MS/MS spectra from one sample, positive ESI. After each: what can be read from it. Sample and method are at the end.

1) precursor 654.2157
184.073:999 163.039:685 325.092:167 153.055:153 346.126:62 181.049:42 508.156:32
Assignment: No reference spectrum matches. Ranked ion formulas (unconfirmed): C28H36N3O15+, score 0.22. Small ions: 153.055 C8H9O3+. RT = 314 s

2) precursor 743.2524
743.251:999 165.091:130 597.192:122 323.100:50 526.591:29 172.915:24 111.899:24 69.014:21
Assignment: Composition C35H44NaO16+; not identified further. A better scan would help confirm this. RT = 315 s

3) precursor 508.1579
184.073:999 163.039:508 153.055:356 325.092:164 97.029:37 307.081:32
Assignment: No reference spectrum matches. Ranked ion formulas (unconfirmed): C22H26N3O11+, score 0.11; C25H25F3NO7+, score 0.09. Small ions: 153.055 C8H9O3+. RT = 315 s

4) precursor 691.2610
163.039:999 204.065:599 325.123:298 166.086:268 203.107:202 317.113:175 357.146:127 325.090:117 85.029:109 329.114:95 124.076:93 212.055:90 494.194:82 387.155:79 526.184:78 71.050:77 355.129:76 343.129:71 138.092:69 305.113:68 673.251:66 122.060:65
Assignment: Ion C35H39N4O11+, likely [M+H]+ of C35H38N4O11; structure open. A better scan would help confirm this. RT = 315 s.
Peak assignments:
- m/z 673.251 C35H37N4O10+ (H2O lost)
- m/z 526.184 C26H28N3O9+
- m/z 387.155 C20H23N2O6+
- m/z 357.146 C19H21N2O5+
- m/z 355.129 C19H19N2O5+
- m/z 343.129 C18H19N2O5+
- m/z 329.114 C17H17N2O5+
- m/z 325.123 C23H17O2+
- m/z 317.113 C16H17N2O5+
- m/z 305.113 C15H17N2O5+
- m/z 212.055 C9H10NO5+
- m/z 204.065 C11H10NO3+
- m/z 203.107 C13H15O2+
- m/z 166.086 C9H12NO2+
- m/z 163.039 C9H7O3+
- m/z 138.092 C8H12NO+
- m/z 124.076 C7H10NO+
- m/z 122.060 C7H8NO+
- m/z 85.029 C4H5O2+
- m/z 71.050 C4H7O+

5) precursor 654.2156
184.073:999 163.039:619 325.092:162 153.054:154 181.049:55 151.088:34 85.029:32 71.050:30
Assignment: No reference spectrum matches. Ranked ion formulas (unconfirmed): C28H36N3O15+, score 0.26. RT = 316 s

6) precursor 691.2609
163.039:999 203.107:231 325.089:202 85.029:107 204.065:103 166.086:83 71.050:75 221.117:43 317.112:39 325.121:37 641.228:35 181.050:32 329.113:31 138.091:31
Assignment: Best ion formula, uncertain: C34H43O15+. RT = 316 s.
Peak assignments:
- m/z 221.117 C13H17O3+
- m/z 203.107 C13H15O2+
- m/z 163.039 C9H7O3+
- m/z 85.029 C4H5O2+
- m/z 71.050 C4H7O+

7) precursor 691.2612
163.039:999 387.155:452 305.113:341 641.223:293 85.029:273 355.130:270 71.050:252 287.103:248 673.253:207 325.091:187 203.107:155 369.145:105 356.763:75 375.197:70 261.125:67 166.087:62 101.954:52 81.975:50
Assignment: Best ion formula, uncertain: C34H43O15+. A better scan would help confirm this. RT = 317 s.
Peak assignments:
- m/z 641.223 C33H37O13+ (CH6O2 lost)
- m/z 375.197 C25H27O3+
- m/z 203.107 C13H15O2+
- m/z 163.039 C9H7O3+
- m/z 85.029 C4H5O2+
- m/z 71.050 C4H7O+

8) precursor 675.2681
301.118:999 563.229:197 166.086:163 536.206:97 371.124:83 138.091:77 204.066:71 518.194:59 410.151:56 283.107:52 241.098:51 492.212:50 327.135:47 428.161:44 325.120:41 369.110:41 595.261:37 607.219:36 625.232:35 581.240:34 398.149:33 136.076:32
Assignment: Ion C35H39N4O10+, likely [M+H]+ of C35H38N4O10; structure open. Likely class: Tetrapyrroles and derivatives. A better scan would help confirm this. RT = 320 s.
Peak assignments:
- m/z 518.194 C28H28N3O7+
- m/z 492.212 C27H30N3O6+
- m/z 428.161 C25H22N3O4+
- m/z 410.151 C25H20N3O3+
- m/z 371.124 C19H19N2O6+
- m/z 369.110 C19H17N2O6+
- m/z 327.135 C18H19N2O4+
- m/z 325.120 C18H17N2O4+
- m/z 301.118 C16H17N2O4+
- m/z 241.098 C14H13N2O2+
- m/z 204.066 C11H10NO3+
- m/z 166.086 C9H12NO2+
- m/z 138.091 C8H12NO+
Possible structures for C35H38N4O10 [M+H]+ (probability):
- C=CC1=C(C(=O)O)C(Cc2[nH]c(C3c4[nH]c(Cc5[nH]c(C=O)c(C)c5CCO)c(C)c4C(=O)C3C(=O)OC)c(CCC(=O)O)c2C)NC1=O (in silico), p=0.06
- COC(=O)C1C(=O)c2c([nH]c(Cc3[nH]c(C=O)c(C)c3CCO)c2C)C1c1[nH]c(C=C2NC(=O)C(C(=O)CO)=C2C)c(C)c1CCC(=O)O (in silico), p=0.05
- something else, p=0.89

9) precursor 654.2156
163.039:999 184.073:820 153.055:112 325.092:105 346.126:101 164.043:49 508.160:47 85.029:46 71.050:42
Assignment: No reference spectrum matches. Ranked ion formulas (unconfirmed): C28H36N3O15+, score 0.17. Small ions: 153.055 C8H9O3+. RT = 320 s

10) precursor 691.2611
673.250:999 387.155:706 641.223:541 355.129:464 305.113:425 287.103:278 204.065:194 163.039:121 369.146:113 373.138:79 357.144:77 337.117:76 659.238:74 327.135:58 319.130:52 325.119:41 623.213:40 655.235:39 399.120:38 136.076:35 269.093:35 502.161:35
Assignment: Best ion formula, uncertain: C34H43O15+. A better scan would help confirm this. Much of the strong signal is not assigned to this ion. RT = 322 s

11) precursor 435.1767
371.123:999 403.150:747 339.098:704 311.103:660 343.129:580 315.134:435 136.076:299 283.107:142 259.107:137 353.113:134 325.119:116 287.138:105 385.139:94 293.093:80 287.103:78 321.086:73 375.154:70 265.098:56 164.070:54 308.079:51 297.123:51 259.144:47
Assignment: Ion C21H27N2O8+, likely [M+H]+ of C21H26N2O8; structure open. RT = 323 s.
Peak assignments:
- m/z 403.150 C20H23N2O7+ (CH4O lost)
- m/z 385.139 C20H21N2O6+ (CH6O2 lost)
- m/z 371.123 C19H19N2O6+ (C2H8O2 lost)
- m/z 353.113 C19H17N2O5+ (C2H10O3 lost)
- m/z 343.129 C18H19N2O5+ (C3H8O3 lost)
- m/z 339.098 C18H15N2O5+ (C3H12O3 lost)
- m/z 325.119 C18H17N2O4+
- m/z 315.134 C17H19N2O4+
- m/z 297.123 C17H17N2O3+
- m/z 287.103 C15H15N2O4+
- m/z 259.144 C15H19N2O2+
- m/z 259.107 C14H15N2O3+
- m/z 164.070 C9H10NO2+
- m/z 136.076 C8H10NO+

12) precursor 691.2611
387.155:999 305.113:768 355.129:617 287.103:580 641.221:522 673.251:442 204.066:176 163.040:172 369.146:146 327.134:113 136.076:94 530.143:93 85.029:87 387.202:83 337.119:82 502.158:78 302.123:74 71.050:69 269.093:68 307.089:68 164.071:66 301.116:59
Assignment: Best ion formula, uncertain: C34H43O15+. A better scan would help confirm this. Much of the strong signal is not assigned to this ion. RT = 323 s

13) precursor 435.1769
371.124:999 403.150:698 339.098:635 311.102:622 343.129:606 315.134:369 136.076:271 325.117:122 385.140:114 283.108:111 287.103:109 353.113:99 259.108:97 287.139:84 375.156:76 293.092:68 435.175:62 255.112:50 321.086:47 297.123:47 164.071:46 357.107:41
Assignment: Ion C21H27N2O8+, likely [M+H]+ of C21H26N2O8; structure open. RT = 324 s.
Peak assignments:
- m/z 435.175 C21H27N2O8+ (precursor)
- m/z 403.150 C20H23N2O7+ (CH4O lost)
- m/z 385.140 C20H21N2O6+ (CH6O2 lost)
- m/z 375.156 C19H23N2O6+ (C2H4O2 lost)
- m/z 371.124 C19H19N2O6+ (C2H8O2 lost)
- m/z 353.113 C19H17N2O5+ (C2H10O3 lost)
- m/z 343.129 C18H19N2O5+ (C3H8O3 lost)
- m/z 339.098 C18H15N2O5+ (C3H12O3 lost)
- m/z 315.134 C17H19N2O4+
- m/z 297.123 C17H17N2O3+
- m/z 287.139 C16H19N2O3+
- m/z 287.103 C15H15N2O4+
- m/z 283.108 C16H15N2O3+
- m/z 259.108 C14H15N2O3+
- m/z 164.071 C9H10NO2+
- m/z 136.076 C8H10NO+

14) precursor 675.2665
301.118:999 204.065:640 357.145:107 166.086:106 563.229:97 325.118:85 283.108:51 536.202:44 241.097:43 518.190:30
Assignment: Ion C35H39N4O10+, likely [M+H]+ of C35H38N4O10; structure open. Likely class: Tetrapyrroles and derivatives. A better scan would help confirm this. RT = 325 s.
Peak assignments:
- m/z 536.202 C28H30N3O8+
- m/z 357.145 C19H21N2O5+
- m/z 325.118 C18H17N2O4+
- m/z 301.118 C16H17N2O4+
- m/z 283.108 C16H15N2O3+
- m/z 241.097 C14H13N2O2+
- m/z 204.065 C11H10NO3+
- m/z 166.086 C9H12NO2+
Possible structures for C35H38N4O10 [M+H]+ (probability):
- C=CC1=C(C(=O)O)C(Cc2[nH]c(C3c4[nH]c(Cc5[nH]c(C=O)c(C)c5CCO)c(C)c4C(=O)C3C(=O)OC)c(CCC(=O)O)c2C)NC1=O (in silico), p=0.06
- COC(=O)C1C(=O)c2c([nH]c(Cc3[nH]c(C=O)c(C)c3CCO)c2C)C1c1[nH]c(C=C2NC(=O)C(C(=O)CO)=C2C)c(C)c1CCC(=O)O (in silico), p=0.05
- something else, p=0.89

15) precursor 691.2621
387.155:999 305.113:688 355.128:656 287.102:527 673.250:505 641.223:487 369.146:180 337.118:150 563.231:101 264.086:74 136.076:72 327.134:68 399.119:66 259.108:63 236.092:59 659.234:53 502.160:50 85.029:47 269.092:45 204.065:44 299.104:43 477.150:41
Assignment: Best ion formula, uncertain: C34H43O15+. A better scan would help confirm this. Much of the strong signal is not assigned to this ion. RT = 326 s

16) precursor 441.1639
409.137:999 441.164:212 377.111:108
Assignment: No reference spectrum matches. Ranked ion formulas (unconfirmed): C21H26N2NaO7+, score 0.18. Mass differences fit CH4O to 409.137. RT = 327 s

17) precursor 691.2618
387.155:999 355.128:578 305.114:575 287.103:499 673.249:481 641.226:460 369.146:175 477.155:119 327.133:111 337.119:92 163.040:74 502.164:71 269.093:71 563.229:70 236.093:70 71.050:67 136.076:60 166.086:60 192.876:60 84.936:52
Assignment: Best ion formula, uncertain: C34H43O15+. A better scan would help confirm this. Much of the strong signal is not assigned to this ion. RT = 327 s

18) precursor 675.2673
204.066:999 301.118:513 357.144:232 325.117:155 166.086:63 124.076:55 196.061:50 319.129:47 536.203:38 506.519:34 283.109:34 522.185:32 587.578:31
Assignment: Ion C35H39N4O10+, likely [M+H]+ of C35H38N4O10; structure open. A better scan would help confirm this. RT = 329 s.
Peak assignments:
- m/z 357.144 C19H21N2O5+
- m/z 325.117 C15H19NO7+•
- m/z 319.129 C16H19N2O5+
- m/z 301.118 C16H17N2O4+
- m/z 204.066 C11H10NO3+
- m/z 196.061 C9H10NO4+
- m/z 166.086 C9H12NO2+
- m/z 124.076 C7H10NO+
Possible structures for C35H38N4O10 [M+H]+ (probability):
- C=CC1=C(C(=O)O)C(Cc2[nH]c(C3c4[nH]c(Cc5[nH]c(C=O)c(C)c5CCO)c(C)c4C(=O)C3C(=O)OC)c(CCC(=O)O)c2C)NC1=O (in silico), p=0.06
- COC(=O)C1C(=O)c2c([nH]c(Cc3[nH]c(C=O)c(C)c3CCO)c2C)C1c1[nH]c(C=C2NC(=O)C(C(=O)CO)=C2C)c(C)c1CCC(=O)O (in silico), p=0.05
- something else, p=0.89

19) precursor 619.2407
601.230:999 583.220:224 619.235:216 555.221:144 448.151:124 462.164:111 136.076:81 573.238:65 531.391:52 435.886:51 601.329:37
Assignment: Best ion formula, uncertain: C31H39O13+. A better scan would help confirm this. RT = 331 s.
Peak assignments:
- m/z 619.235 C31H39O13+ (precursor)
- m/z 601.230 C31H37O12+ (H2O lost)
- m/z 583.220 C31H35O11+ (2 H2O lost)

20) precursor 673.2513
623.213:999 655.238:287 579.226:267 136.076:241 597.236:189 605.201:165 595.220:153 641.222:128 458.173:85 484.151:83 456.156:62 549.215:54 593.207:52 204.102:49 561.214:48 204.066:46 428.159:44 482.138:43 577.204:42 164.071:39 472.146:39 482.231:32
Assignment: Ion C35H37N4O10+, likely [M+H]+ of C35H36N4O10; structure open. Likely class: Tetrapyrroles and derivatives. A better scan would help confirm this. RT = 332 s.
Peak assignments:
- m/z 623.213 C34H31N4O8+ (CH6O2 lost)
- m/z 605.201 C31H31N3O10+•
- m/z 597.236 C33H33N4O7+ (C2H4O3 lost)
- m/z 595.220 C33H31N4O7+ (C2H6O3 lost)
- m/z 579.226 C33H31N4O6+ (C2H6O4 lost)
- m/z 549.215 C32H29N4O5+
- m/z 484.151 C27H22N3O6+
- m/z 458.173 C26H24N3O5+
- m/z 456.156 C26H22N3O5+
- m/z 204.102 C12H14NO2+
- m/z 204.066 C11H10NO3+
- m/z 136.076 C8H10NO+

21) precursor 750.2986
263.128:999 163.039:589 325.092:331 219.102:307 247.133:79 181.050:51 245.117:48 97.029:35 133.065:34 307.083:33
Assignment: Ion C36H48NO16+, likely [M+NH4]+ of C36H44O16; structure open. RT = 335 s.
Peak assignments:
- m/z 325.092 C15H17O8+
- m/z 263.128 C15H19O4+
- m/z 247.133 C15H19O3+
- m/z 245.117 C15H17O3+
- m/z 219.102 C13H15O3+
- m/z 181.050 C9H9O4+
- m/z 163.039 C9H7O3+

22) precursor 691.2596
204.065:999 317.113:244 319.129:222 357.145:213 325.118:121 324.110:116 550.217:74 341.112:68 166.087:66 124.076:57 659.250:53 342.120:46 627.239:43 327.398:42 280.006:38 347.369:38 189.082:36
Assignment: Best ion formula, uncertain: C32H44NaO15+. This ion alone may not settle the call. Much of the strong signal is not assigned to this ion. RT = 335 s

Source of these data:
Organism: Acanthus mollis
Instrument: Orbitrap Fusion
Sample: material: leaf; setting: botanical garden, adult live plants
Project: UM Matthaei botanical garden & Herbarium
Keywords: Plant peptides
